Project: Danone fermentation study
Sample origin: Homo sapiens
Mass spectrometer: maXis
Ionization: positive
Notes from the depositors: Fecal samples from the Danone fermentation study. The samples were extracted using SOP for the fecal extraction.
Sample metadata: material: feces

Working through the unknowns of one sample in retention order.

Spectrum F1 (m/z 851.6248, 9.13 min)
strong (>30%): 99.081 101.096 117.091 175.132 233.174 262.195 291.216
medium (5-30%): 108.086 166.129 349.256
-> Small ions: 117.091 C6H13O2+.

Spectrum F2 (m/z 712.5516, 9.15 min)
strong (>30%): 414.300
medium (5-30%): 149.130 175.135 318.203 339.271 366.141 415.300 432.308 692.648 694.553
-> C44H74NO6+; most likely C44H73NO6 as [M+H]+. No structure assigned. Class: Steroids and steroid derivatives. Confidence 0.83.
Candidates for C44H73NO6 [M+H]+, with the chance of each: CCCCCC=CCC=CCCCCCCCC(=O)OC1CCC2(C)C(CCC3C2CC(O)C2(C)C(C(C)CCC(=O)NCC(=O)O)CCC32)C1 (0.38) | none of these (0.62)
Fragment ions: 432.308 C26H42NO4+ | 414.300 C26H40NO3+

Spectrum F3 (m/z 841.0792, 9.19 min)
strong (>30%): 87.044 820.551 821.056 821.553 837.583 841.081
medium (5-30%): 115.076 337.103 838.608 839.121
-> Small ions: 115.076 C6H11O2+, 87.044 C4H7O2+.

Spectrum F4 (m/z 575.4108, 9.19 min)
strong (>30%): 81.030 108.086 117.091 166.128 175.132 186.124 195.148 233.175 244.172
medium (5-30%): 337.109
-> Unassigned.

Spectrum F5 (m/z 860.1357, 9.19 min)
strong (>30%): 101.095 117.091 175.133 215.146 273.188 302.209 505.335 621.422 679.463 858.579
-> No confident match or formula.

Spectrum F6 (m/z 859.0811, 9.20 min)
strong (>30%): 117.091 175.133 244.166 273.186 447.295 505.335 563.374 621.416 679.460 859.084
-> Small ions: 117.091 C6H13O2+.

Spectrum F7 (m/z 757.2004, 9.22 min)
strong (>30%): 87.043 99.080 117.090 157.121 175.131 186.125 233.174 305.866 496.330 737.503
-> Small ions: 87.043 C4H7O2+.

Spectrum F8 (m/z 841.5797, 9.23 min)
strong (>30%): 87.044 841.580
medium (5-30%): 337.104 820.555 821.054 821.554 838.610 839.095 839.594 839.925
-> Small ions: 87.044 C4H7O2+.

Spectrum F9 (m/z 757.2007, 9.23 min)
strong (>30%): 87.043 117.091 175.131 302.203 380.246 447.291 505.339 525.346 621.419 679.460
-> Small ions: 117.091 C6H13O2+, 87.043 C4H7O2+.

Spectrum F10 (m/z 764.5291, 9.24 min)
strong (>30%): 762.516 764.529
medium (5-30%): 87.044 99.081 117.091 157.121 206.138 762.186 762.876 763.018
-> Small ions: 117.091 C6H13O2+, 99.081 C6H11O+, 87.044 C4H7O2+.

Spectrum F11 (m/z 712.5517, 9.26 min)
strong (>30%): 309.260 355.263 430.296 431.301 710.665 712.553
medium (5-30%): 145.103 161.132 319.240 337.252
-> Tentative composition C44H74NO6+. Confidence 0.54.
Candidates for C44H73NO6 [M+H]+, with the chance of each: CCCCCCCCC=CCCCCCCCC(=O)OC1CCC2(C)C(CCC3C2CC(=O)C2(C)C(C(C)CCC(=O)NCC(=O)O)CCC32)C1 (in silico) (0.15) | none of these (0.85)
Fragment ions: 712.553 precursor | 430.296 C26H40NO4+ | 355.263 C24H35O2+ | 337.252 C24H33O+ | 319.240 C24H31+ | 161.132 C12H17+

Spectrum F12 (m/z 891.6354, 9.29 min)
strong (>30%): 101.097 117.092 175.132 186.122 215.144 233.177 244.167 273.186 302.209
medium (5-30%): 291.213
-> Small ions: 117.092 C6H13O2+.

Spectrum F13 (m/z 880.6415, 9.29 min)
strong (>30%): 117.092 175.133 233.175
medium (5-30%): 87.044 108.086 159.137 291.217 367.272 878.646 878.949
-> Small ions: 117.092 C6H13O2+, 87.044 C4H7O2+.

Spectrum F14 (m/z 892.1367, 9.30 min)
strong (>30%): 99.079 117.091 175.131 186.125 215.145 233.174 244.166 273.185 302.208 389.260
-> Small ions: 117.091 C6H13O2+.

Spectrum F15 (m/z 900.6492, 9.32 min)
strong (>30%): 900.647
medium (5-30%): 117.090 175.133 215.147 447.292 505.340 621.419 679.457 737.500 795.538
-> Unknown.

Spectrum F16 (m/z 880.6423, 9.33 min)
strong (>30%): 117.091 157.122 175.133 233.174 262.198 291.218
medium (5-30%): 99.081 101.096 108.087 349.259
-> Small ions: 117.091 C6H13O2+, 99.081 C6H11O+.

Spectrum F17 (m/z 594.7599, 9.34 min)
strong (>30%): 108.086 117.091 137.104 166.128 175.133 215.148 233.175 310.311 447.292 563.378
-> Small ions: 117.091 C6H13O2+.

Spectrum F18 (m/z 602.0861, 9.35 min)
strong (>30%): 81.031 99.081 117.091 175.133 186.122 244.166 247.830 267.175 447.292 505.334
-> Not annotated.

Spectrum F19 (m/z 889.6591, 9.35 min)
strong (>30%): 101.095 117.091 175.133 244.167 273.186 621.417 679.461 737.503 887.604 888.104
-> Small ions: 117.091 C6H13O2+.

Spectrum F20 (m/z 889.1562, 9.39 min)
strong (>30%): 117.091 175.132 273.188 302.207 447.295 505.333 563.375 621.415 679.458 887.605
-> Not annotated.

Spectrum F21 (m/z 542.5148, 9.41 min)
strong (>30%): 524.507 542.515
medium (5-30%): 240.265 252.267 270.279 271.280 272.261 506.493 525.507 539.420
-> Ion formula C33H68NO4+; adduct and structure open.

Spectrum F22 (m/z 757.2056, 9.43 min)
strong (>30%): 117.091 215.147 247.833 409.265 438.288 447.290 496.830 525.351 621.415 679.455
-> No annotation.

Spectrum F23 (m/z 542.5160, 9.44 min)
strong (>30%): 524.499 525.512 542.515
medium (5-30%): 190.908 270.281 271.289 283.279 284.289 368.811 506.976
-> Tentative composition C33H68NO4+.

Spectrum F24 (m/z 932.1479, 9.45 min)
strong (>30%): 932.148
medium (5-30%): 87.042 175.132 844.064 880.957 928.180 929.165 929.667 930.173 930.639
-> Unassigned.

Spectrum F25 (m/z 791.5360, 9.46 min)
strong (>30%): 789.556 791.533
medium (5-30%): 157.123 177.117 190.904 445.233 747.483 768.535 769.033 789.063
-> Small ions: 157.123 C9H17O2+.

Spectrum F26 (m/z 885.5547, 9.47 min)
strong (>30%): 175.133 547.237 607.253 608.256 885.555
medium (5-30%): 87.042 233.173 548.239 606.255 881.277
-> Tentative composition C55H73N4O6+. Class: Tetrapyrroles and derivatives. Confidence 0.65.
Candidates for C55H72N4O6 [M+H]+, with the chance of each: Pheophytin-b, C=Cc1c(C)c2cc3nc(c4c5[nH]c(cc6nc(cc1[nH]2)C(C=O)=C6CC)c(C)c5C(=O)C4C(=O)OC)C(CCC(=O)OCC=C(C)CCCC(C)CCCC(C)CCCC(C)C)C3C (0.21) | C=CC1=C(C)c2cc3[nH]c(c4c5nc(cc6[nH]c(cc1n2)c(C=O)c6CC)C(C)=C5C(=O)C4C(=O)OC)C(CCC(=O)OCC=C(C)CCCC(C)CCCC(C)CCCC(C)C)C3C (0.09) | C=CC1=C(C)C2=NC1=CC1=NC(=C(CC)C1=CO)C=c1[nH]c3c(c1C)C(=O)C(C(=O)OC)C=3C1=NC(=C2)C(C)C1CCC(=O)OCC=C(C)CCCC(C)CCCC(C)CCCC(C)C (0.06) | C=Cc1c(C=O)c2cc3nc(c4c5[nH]c(cc6nc(cc1[nH]2)C(C)=C6CC)c(C)c5C(O)=C4C(=O)OC)C(CCC(=O)OCC=C(C)CCCC(C)CCCC(C)CCCC(C)C)C3C (0.03) | none of these (0.61)
Fragment ions: 885.555 precursor | 607.253 C35H35N4O6+ | 547.237 C35H33NO5+• | 175.133 C9H19O3+

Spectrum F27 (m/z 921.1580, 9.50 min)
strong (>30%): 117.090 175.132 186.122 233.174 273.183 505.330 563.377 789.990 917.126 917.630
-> Unknown.

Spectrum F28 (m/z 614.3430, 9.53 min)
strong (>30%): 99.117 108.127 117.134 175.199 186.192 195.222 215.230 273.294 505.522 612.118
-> Small ions: 99.117 C7H15+.

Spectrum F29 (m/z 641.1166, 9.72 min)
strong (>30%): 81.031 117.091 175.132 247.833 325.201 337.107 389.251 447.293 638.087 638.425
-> Tentative composition C30H25O16+. This scan alone may not settle the call. Much of the strong signal is not assigned to this ion.

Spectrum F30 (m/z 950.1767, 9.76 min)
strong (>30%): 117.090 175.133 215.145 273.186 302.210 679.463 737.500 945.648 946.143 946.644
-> Unassigned.

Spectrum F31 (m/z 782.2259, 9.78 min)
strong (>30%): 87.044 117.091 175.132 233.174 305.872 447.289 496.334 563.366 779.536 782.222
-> Small ions: 117.091 C6H13O2+, 87.044 C4H7O2+.

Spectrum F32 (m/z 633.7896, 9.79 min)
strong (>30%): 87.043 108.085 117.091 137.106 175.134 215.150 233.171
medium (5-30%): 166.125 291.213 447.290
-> Small ions: 137.106 C8H13N2+, 87.043 C4H7O2+.

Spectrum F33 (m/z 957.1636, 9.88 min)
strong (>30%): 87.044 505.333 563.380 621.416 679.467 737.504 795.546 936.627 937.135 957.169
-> Small ions: 87.044 C4H7O2+.

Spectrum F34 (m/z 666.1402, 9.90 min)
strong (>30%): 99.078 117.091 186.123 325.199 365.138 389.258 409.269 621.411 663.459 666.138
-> Likely inorganic or metal-containing ion. This scan alone may not settle the call. Confidence 0.78.
